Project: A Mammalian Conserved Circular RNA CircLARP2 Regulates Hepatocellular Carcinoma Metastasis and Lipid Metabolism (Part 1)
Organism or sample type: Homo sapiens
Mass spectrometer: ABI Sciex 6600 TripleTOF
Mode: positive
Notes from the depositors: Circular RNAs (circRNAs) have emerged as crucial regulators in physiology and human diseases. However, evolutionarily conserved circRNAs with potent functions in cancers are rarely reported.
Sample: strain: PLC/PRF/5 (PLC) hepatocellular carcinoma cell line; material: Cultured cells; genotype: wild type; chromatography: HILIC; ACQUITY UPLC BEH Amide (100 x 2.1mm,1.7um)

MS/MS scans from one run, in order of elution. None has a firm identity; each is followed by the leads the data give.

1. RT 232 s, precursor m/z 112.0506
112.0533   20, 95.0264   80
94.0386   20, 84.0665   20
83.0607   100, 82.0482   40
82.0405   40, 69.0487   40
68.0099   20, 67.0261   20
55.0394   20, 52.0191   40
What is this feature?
Likely formula C4H5N3O ([M+H]+, ion C4H6N3O+). Much of the strong signal is not assigned to this ion.

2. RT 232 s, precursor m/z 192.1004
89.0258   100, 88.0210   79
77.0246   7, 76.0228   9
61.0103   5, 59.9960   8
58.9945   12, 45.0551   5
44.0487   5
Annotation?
Best ion formula, uncertain: C11H14NO2+. Possibly formed in the source. The spectrum may be mixed.
Assigned peaks: 44.0487 C2H6N+

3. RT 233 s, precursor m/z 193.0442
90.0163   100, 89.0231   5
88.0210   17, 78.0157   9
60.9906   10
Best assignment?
Best ion formula, uncertain: C6H11N2O3S+. The selected precursor is its M+2 isotope peak.

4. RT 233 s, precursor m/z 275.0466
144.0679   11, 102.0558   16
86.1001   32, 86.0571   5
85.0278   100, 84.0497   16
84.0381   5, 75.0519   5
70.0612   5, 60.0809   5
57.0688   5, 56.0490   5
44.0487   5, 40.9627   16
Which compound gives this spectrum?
Fragments with one fitting formula: 102.0558 C4H8NO2+, 60.0809 C3H10N+, 57.0688 C4H9+, 56.0490 C3H6N+, 44.0487 C2H6N+. No formula scored well. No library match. The spectrum may be mixed.

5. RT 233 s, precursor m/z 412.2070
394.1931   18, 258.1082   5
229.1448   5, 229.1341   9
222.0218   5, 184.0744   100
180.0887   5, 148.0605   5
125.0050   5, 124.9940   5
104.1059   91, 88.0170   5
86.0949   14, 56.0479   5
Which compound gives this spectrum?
A weak lead: LPC 9:1;O, C17H34NO8P, [M+H]+.
Assigned peaks: 86.0949 C5H12N+; 104.1059 C5H14NO+; 148.0605 C5H10NO4+; 229.1448 C12H21O4+; 258.1082 C8H21NO6P+

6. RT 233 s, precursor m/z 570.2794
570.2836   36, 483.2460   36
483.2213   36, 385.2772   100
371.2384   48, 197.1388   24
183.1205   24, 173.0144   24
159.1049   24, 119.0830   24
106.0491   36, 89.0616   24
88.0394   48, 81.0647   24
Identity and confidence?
Best ion formula, uncertain: C28H45NO9P+. A better scan would help confirm this.

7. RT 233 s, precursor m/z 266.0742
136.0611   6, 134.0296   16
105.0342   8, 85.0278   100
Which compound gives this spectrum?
Candidate ion formulas, none certain: C9H11F3N3O3+ (score 0.13, explains 75%). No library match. The spectrum may be mixed.

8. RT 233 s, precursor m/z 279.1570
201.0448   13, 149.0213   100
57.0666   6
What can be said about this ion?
Candidate ion formulas, none certain: C14H22F3O2+ (score 0.08, explains 63%). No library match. The spectrum may be mixed.

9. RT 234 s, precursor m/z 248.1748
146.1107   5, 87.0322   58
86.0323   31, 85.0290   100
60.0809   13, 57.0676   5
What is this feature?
Fragments with one fitting formula: 60.0809 C3H10N+. No formula scored well. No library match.

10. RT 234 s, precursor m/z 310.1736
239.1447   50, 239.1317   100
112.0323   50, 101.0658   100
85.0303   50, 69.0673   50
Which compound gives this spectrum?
Composition C13H25N3NaO4+; not identified further. This ion alone may not settle the call. Much of the strong signal is not assigned to this ion.

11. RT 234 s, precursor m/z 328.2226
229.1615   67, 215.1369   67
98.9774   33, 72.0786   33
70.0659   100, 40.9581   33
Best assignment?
Likely formula C16H29N3O4 ([M+H]+, ion C16H30N3O4+).
Assigned peaks: 70.0659 C4H8N+; 215.1369 C10H19N2O3+
Possible structures for C16H29N3O4 [M+H]+ (probability): 0.39 Ile-Pro-Val, CCC(C)C(N)C(=O)N1CCCC1C(=O)NC(C(=O)O)C(C)C; 0.09 CCC(C)C(NC(=O)C1CCCN1C(=O)C(N)C(C)C)C(=O)O; 0.05 Diprotin B, CC(C)CC(NC(=O)C1CCCN1C(=O)C(N)C(C)C)C(=O)O; 0.03 Leu-Pro-Val, CC(C)CC(N)C(=O)N1CCCC1C(=O)NC(C(=O)O)C(C)C; 0.44 none of these

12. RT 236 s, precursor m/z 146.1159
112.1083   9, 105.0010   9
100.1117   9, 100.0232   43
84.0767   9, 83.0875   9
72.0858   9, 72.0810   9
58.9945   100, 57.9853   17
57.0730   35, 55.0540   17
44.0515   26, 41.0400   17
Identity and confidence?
Composition C7H16NO2+; not identified further. Much of the strong signal is not assigned to this ion. The spectrum may be mixed.

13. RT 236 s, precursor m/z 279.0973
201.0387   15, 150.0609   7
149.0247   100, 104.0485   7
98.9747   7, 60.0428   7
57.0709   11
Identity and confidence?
Best ion formula, uncertain: C13H15N2O5+. This spectrum alone may not be enough to confirm it. The spectrum may be mixed.
Assigned peaks: 57.0709 C4H9+; 104.0485 C7H6N+
Possible structures for C13H14N2O5 [M+H]+ (probability): 0.11 2-acetamido-4-(2-formamidophenyl)-4-oxobutanoic acid, CC(=O)NC(CC(=O)c1ccccc1NC=O)C(=O)O (in silico); 0.03 CC(=O)C(=O)NC(CC(=O)c1ccccc1N)C(=O)O; 0.86 none of these

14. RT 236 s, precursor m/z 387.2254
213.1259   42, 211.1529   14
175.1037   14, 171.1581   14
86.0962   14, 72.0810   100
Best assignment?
Likely formula C17H30N4O6 ([M+H]+, ion C17H31N4O6+). A better scan would help confirm this.
Assigned peaks: 72.0810 C4H10N+; 86.0962 C5H12N+; 213.1259 C15H17O+
Possible structures for C17H30N4O6 [M+H]+ (probability): 0.11 CC(=O)NC(C)C(=O)NC(C(=O)NC(C(=O)NCC(=O)O)C(C)C)C(C)C (in silico); 0.89 none of these

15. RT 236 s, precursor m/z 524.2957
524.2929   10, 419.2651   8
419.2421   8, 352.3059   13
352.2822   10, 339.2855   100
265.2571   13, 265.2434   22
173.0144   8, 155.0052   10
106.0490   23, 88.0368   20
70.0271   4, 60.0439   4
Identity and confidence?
Composition C24H47NO9P+; not identified further. A better scan would help confirm this.

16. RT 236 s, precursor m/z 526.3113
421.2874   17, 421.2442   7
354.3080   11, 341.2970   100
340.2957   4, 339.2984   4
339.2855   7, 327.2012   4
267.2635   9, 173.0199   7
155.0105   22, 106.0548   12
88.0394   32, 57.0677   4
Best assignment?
Likely the lipid LPS 18:0 (C24H48NO9P, [M+H]+).
Assigned peaks: 88.0394 C3H6NO2+; 155.0105 C3H8O5P+; 173.0199 C3H10O6P+

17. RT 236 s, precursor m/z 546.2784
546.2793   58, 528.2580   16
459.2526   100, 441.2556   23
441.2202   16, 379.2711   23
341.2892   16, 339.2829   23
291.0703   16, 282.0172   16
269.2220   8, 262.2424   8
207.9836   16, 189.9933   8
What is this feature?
A weak lead: LPS 18:1, C24H46NO9P, [M+Na]+. A better scan would help confirm this.

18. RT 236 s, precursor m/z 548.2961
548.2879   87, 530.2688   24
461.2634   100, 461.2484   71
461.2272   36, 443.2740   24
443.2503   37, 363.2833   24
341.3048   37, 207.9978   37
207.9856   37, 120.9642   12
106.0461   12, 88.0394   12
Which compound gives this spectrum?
Fragments with one fitting formula: 88.0394 C3H6NO2+. No formula scored well. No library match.

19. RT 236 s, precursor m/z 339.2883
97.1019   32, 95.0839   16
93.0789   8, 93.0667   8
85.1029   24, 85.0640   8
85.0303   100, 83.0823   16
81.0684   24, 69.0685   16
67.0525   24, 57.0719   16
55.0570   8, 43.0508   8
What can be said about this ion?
Composition C21H39O3+; not identified further. Much of the strong signal is not assigned to this ion.

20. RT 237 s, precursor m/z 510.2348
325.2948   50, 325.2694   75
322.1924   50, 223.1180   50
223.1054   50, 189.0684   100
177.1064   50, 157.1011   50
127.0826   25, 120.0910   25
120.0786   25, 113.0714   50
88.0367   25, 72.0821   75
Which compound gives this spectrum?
Fragments with one fitting formula: 157.1011 C12H13+, 113.0714 C5H9N2O+. No formula scored well. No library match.

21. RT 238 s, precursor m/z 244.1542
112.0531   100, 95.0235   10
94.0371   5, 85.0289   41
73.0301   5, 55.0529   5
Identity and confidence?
Candidate ion formulas, none certain: C12H22NO4+ (score 0.55, explains 71%). Under C12H22NO4+: fragments: 85.0289 C4H5O2+, 55.0529 C4H7+. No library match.

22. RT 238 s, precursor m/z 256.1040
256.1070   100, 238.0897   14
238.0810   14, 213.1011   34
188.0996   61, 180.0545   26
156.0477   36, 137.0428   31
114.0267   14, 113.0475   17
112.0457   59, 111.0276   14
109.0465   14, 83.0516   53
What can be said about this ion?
No formula scored well. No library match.

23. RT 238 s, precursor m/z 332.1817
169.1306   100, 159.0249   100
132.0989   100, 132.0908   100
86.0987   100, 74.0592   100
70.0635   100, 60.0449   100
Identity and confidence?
Best ion formula, uncertain: C19H26NO4+. This spectrum alone may not be enough to confirm it. Much of the strong signal is not assigned to this ion.

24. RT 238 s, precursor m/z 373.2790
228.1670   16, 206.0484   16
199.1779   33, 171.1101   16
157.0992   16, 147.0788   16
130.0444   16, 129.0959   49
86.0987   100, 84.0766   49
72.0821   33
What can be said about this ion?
Best ion formula, uncertain: C18H37N4O4+. This spectrum alone may not be enough to confirm it. Much of the strong signal is not assigned to this ion. The spectrum may be mixed.

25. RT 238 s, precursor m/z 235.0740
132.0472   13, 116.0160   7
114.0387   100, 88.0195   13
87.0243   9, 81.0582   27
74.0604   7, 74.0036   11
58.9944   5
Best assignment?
Best ion formula, uncertain: C8H15N2O4S+. This spectrum alone may not be enough to confirm it. Much of the strong signal is not assigned to this ion.

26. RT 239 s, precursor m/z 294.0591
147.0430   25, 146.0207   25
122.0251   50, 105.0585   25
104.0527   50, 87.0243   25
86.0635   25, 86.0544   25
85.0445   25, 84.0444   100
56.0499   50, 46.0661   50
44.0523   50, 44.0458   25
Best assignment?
Fragments with one fitting formula: 84.0444 C4H6NO+, 56.0499 C3H6N+, 46.0661 C2H8N+. No formula scored well. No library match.

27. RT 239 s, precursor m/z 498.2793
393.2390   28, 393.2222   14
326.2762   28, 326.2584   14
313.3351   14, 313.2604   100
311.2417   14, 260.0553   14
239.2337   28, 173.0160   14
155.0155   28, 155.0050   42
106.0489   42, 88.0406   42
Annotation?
Likely the lipid LPS 16:0 (C22H44NO9P, [M+H]+). A better scan would help confirm this.
Assigned peaks: 106.0489 C3H8NO3+; 393.2390 C19H38O6P+

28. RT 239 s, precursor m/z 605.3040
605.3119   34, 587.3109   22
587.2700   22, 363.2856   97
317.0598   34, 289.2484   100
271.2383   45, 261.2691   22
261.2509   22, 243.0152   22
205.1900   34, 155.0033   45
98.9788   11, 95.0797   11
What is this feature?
Best ion formula, uncertain: C27H51NaO11P+. This ion alone may not settle the call.
Assigned peaks: 243.0152 C9H7O8+; 289.2484 C18H34NaO+; 605.3119 precursor

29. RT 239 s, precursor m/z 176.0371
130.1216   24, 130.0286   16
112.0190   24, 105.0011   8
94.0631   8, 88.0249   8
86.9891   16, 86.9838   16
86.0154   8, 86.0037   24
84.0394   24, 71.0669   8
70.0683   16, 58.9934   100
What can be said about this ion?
Best ion formula, uncertain: C6H10NO3S+. Much of the strong signal is not assigned to this ion.
